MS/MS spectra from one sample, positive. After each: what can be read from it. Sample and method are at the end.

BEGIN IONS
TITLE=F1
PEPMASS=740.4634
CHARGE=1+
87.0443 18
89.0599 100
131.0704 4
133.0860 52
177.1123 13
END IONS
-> Peaks explained: 133.0860 C6H13O3+, 89.0599 C4H9O2+, 87.0443 C4H7O2+. Likely HO-PEG16-OH, OCCOCCOCCOCCOCCOCCOCCOCCOCCOCCOCCOCCOCCOCCOCCOCCO (C32H66O17, [M+NH4]+). Class: Organooxygen compounds. Observed at 2.9 min.
Candidates for C32H66O17 [M+NH4]+, with the chance of each: 0.84 HO-PEG16-OH, OCCOCCOCCOCCOCCOCCOCCOCCOCCOCCOCCOCCOCCOCCOCCOCCO; 0.16 none of these

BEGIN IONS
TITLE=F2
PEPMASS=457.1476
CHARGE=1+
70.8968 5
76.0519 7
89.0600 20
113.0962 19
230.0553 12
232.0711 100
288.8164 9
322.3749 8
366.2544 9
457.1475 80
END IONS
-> Fragment formulas: 113.0962 C7H13O+, 89.0600 C4H9O2+. C22H26NaO9+; most likely C22H26O9 as [M+Na]+. No structure assigned. Observed at 3.2 min.
Candidates for C22H26O9 [M+Na]+, with the chance of each: 0.12 COc1cc(C(=O)C(CO)Oc2c(OC)cc(C=CCO)cc2OC)cc(OC)c1O (in silico); 0.05 COc1cc(C(O)C(CO)Oc2c(OC)cc(C=CCO)cc2OC)cc2c1OCO2 (in silico); 0.83 none of these

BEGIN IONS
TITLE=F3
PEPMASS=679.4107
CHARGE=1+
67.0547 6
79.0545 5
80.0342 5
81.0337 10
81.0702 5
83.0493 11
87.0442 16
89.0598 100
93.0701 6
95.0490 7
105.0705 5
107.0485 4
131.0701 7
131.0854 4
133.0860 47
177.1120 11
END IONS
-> Assigned ions: 177.1120 C8H17O4+, 133.0860 C6H13O3+, 89.0598 C4H9O2+, 87.0442 C4H7O2+, 83.0493 C5H7O+, 81.0337 C5H5O+. Likely HO-PEG15-OH, OCCOCCOCCOCCOCCOCCOCCOCCOCCOCCOCCOCCOCCOCCOCCO (C30H62O16, [M+H]+). Class: Organooxygen compounds. Observed at 2.9 min.
Candidates for C30H62O16 [M+H]+, with the chance of each: 0.83 HO-PEG15-OH, OCCOCCOCCOCCOCCOCCOCCOCCOCCOCCOCCOCCOCCOCCOCCO; 0.17 none of these

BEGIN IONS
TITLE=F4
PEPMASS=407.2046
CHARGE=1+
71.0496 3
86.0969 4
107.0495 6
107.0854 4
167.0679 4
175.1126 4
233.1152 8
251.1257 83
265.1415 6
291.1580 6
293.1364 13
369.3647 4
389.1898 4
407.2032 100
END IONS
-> Assigned ions: 293.1364 C14H22NaO5+, 291.1580 C15H24NaO4+, 265.1415 C13H22NaO4+, 251.1257 C12H20NaO4+, 233.1152 C12H18NaO3+, 107.0495 C7H7O+. Tentative composition C20H32NaO7+. Observed at 3.4 min.

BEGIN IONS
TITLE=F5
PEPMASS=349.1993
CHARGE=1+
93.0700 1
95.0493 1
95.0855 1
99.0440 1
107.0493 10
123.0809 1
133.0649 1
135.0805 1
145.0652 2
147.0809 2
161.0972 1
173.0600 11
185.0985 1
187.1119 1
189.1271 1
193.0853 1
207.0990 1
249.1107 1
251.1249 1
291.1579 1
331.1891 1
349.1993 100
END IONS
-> Tentative composition C20H29O5+. This spectrum alone may not be enough to confirm it. Observed at 3.3 min.

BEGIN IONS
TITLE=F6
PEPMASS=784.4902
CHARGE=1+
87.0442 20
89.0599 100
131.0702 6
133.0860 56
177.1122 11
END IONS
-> Main product ions: 177.1122 C8H17O4+, 133.0860 C6H13O3+, 89.0599 C4H9O2+, 87.0442 C4H7O2+. Likely HO-PEG17-OH, OCCOCCOCCOCCOCCOCCOCCOCCOCCOCCOCCOCCOCCOCCOCCOCCOCCO (C34H70O18, [M+NH4]+). Class: Organooxygen compounds. Observed at 3.0 min.
Candidates for C34H70O18 [M+NH4]+, with the chance of each: 0.87 HO-PEG17-OH, OCCOCCOCCOCCOCCOCCOCCOCCOCCOCCOCCOCCOCCOCCOCCOCCOCCO; 0.13 none of these

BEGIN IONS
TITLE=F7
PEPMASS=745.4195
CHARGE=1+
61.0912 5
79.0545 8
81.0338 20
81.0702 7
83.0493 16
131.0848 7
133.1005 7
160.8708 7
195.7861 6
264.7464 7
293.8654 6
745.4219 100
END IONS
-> Likely HO-PEG16-OH, OCCOCCOCCOCCOCCOCCOCCOCCOCCOCCOCCOCCOCCOCCOCCOCCO (C32H66O17, [M+Na]+). Class: Organooxygen compounds. This ion alone may not settle the call. Observed at 3.0 min.

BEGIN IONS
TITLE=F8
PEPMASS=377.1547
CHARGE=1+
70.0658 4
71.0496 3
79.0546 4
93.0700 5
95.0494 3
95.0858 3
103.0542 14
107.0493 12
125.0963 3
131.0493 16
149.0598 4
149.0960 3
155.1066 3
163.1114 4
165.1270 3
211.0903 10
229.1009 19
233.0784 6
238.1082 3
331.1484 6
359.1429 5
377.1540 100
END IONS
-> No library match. Tentative formulas, best first: C19H25N2O4S+, score 0.26. Mass differences fit CH2O2 to 331.1484. Fragments with one fitting formula: 155.1066 C9H15O2+, 125.0963 C8H13O+, 107.0493 C7H7O+, 103.0542 C8H7+, 93.0700 C7H9+, 79.0546 C6H7+, 71.0496 C4H7O+, 70.0658 C4H8N+. Often a marker: 70.0658 (proline immonium); isomers are possible. Observed at 3.2 min.

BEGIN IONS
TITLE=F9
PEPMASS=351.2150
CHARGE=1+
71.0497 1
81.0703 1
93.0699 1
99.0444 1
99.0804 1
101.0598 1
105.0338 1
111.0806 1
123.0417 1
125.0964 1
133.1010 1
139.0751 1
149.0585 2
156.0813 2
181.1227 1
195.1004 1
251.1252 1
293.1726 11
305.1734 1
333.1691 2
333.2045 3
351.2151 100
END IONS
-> C18H32NaO5+; most likely C18H32O5 as [M+Na]+. No structure assigned. This scan alone may not settle the call. Observed at 3.3 min.
Candidates for C18H32O5 [M+Na]+, with the chance of each: 0.10 12-(5-ethyloxolan-2-yl)-7,12-dihydroxydodec-9-enoic acid, CCC1CCC(C(O)CC=CCC(O)CCCCCC(=O)O)O1; 0.03 CCC(O)C1CC(O)C(CC=CCCCCCCCC(=O)O)O1; 0.87 none of these

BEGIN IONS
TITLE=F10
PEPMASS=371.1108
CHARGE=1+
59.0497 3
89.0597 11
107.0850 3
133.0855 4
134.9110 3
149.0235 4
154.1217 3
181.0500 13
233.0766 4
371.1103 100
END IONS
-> Fragment formulas: 181.0500 C9H9O4+, 133.0855 C6H13O3+, 89.0597 C4H9O2+. Tentative composition C18H20NaO7+. Observed at 3.3 min.

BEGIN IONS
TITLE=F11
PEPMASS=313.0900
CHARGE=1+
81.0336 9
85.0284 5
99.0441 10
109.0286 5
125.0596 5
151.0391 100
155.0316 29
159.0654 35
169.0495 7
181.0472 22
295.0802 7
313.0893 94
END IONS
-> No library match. Tentative formulas, best first: C12H18NaO8+, score 0.58. If right, neutral C12H18O8, [M+Na]+. Mass differences fit C5H8O4 to 181.0472. Fragments with one fitting formula: 159.0654 C7H11O4+, 125.0596 C7H9O2+, 109.0286 C6H5O2+, 99.0441 C5H7O2+, 85.0284 C4H5O2+, 81.0336 C5H5O+. Observed at 3.1 min.

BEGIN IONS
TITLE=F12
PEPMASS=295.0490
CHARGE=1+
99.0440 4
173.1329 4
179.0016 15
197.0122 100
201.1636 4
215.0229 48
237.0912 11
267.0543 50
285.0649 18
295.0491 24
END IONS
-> Likely metal adduct ion. This scan alone may not settle the call. Observed at 3.1 min.

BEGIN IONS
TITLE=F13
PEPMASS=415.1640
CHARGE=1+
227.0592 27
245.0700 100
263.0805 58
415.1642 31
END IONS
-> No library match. No confident formula. Observed at 2.9 min.

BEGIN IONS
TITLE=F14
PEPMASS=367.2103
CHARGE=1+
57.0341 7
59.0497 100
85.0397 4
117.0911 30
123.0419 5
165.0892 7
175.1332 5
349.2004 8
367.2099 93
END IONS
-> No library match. No confident formula. Fragments with one fitting formula: 117.0911 C6H13O2+, 59.0497 C3H7O+, 57.0341 C3H5O+. Observed at 3.4 min.

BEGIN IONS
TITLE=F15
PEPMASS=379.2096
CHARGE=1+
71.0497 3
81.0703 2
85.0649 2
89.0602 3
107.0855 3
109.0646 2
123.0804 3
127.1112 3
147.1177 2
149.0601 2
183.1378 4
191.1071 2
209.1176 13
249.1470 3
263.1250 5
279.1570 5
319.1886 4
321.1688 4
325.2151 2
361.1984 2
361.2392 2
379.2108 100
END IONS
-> Main product ions: 319.1886 C17H28NaO4+, 279.1570 C14H24NaO4+, 263.1250 C13H20NaO4+, 209.1176 C12H17O3+, 183.1378 C11H19O2+, 89.0602 C4H9O2+. Tentative composition C19H32NaO6+. Observed at 3.3 min.
Candidates for C19H32O6 [M+Na]+, with the chance of each: 0.07 Octalactin A, CC(C)C(O)CC1OC1(C)C(=O)C(C)C1CCC(C)C(O)CC(=O)O1; 0.03 CC(=O)OCC(C)C1CCC2(C)C(OC(C)=O)CCC(C)(O)C2C1O; 0.90 none of these

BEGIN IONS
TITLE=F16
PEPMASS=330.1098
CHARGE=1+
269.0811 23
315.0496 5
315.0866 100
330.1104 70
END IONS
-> Likely metal adduct ion. Observed at 2.9 min.

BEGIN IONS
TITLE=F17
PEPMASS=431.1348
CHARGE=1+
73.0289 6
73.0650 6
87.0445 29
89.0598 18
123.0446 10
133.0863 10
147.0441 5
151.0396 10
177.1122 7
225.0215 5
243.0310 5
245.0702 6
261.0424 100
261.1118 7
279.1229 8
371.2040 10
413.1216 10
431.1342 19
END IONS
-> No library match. Tentative formulas, best first: C23H19N4O5+, score 0.63; C17H28NaO9S+, score 0.17. If C23H19N4O5+: assigned ions: 151.0396 C8H7O3+, 123.0446 C7H7O2+, 87.0445 C4H7O2+. Observed at 3.0 min.

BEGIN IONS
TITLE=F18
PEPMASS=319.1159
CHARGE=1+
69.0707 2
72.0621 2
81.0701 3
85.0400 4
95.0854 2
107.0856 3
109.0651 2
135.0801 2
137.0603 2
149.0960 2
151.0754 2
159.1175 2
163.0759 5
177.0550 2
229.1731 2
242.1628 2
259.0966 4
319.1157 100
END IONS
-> Main product ions: 259.0966 C15H15O4+, 163.0759 C10H11O2+, 149.0960 C10H13O+, 109.0651 C7H9O+, 107.0856 C8H11+, 81.0701 C6H9+. Tentative composition C15H20NaO6+. Observed at 3.3 min.

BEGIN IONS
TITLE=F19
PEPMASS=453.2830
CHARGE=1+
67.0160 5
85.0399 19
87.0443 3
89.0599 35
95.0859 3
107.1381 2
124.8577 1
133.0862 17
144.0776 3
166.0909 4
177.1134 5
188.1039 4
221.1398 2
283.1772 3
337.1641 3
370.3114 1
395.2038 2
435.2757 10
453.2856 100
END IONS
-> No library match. No confident formula. Fragments with one fitting formula: 133.0862 C6H13O3+, 95.0859 C7H11+, 89.0599 C4H9O2+, 87.0443 C4H7O2+, 85.0399 C3H5N2O+. Often a marker: 133.0862 (polyethylene glycol unit), 89.0599 (polyethylene glycol unit); isomers are possible. Observed at 3.4 min.

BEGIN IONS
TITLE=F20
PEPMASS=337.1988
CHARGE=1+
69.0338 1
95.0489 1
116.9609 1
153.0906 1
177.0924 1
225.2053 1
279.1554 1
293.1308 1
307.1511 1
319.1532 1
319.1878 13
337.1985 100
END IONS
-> Tentative composition C17H30NaO5+. Observed at 3.0 min.

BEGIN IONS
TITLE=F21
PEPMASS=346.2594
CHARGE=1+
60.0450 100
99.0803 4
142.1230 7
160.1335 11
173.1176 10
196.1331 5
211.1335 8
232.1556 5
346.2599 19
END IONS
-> Tentative composition C18H36NO5+. This scan alone may not settle the call. Observed at 3.4 min.

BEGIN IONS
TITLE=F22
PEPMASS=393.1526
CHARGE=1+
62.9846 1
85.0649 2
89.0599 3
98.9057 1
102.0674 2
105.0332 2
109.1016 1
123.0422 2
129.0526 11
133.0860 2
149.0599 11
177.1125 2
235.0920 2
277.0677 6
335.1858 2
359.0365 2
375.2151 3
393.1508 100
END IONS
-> Assigned ions: 277.0677 C12H14NaO6+, 149.0599 C9H9O2+, 133.0860 C6H13O3+, 129.0526 C4H10NaO3+, 105.0332 C7H5O+, 89.0599 C4H9O2+. Tentative composition C18H26NaO8+. Observed at 3.2 min.
Candidates for C18H26O8 [M+Na]+, with the chance of each: 0.34 Boronolide, CCCCC(OC(C)=O)C(OC(C)=O)C(OC(C)=O)C1CC=CC(=O)O1; 0.66 none of these

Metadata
Organism or sample type: Homo sapiens
Mass spectrometer: Q Exactive
Preparation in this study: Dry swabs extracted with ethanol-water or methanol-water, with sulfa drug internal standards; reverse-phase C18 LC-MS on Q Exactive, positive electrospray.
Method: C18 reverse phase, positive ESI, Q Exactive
Treatment: bacteriophage therapy with antibiotics
Material: skin swab
Extract: ethanol-water (1:1)
Time: day 13
Clinical group: Staphylococcus aureus device infection
Title: Bacteriophage
